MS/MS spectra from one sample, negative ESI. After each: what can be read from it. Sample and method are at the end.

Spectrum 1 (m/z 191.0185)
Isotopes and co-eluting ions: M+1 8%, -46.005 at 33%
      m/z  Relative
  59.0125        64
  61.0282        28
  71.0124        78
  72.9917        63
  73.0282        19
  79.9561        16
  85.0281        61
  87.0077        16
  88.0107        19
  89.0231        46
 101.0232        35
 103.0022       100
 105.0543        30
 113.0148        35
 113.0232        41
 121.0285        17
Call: Ion formula probably C6H7O7-. Retention time: 8.0 min. CE 35.

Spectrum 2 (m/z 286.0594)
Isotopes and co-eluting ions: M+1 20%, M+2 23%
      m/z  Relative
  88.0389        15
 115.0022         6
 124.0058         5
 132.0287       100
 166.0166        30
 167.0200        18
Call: Ion formula probably C8H16NO8S-. This scan alone may not settle the call. Retention time: 8.4 min. CE 35.

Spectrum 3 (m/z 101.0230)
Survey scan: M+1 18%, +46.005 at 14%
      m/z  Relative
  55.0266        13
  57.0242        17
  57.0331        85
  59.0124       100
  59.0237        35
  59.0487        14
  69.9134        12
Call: Precursor loses C2H2O to 59.0124, CO2 to 57.0331. No formula scored well. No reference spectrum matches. Retention time: 7.5 min. CE 35.

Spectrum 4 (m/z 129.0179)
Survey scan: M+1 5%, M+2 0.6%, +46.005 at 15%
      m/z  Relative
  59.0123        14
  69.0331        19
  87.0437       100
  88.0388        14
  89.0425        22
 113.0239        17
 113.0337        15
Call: Ion formula probably C5H5O4-. Much of the strong signal is not assigned to this ion. Retention time: 8.8 min. CE 35.

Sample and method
Species: Mus musculus
Acquired on: Thermo Q Exactive Orbitrap
Treatment: 13C-glucose infusion of dam for 3 hours
Genotype: Akita diabetic dam
Time: embryonic day 12
Health: diabetic pregnancy (hyperglycemic)
Material: fetal heart
Project: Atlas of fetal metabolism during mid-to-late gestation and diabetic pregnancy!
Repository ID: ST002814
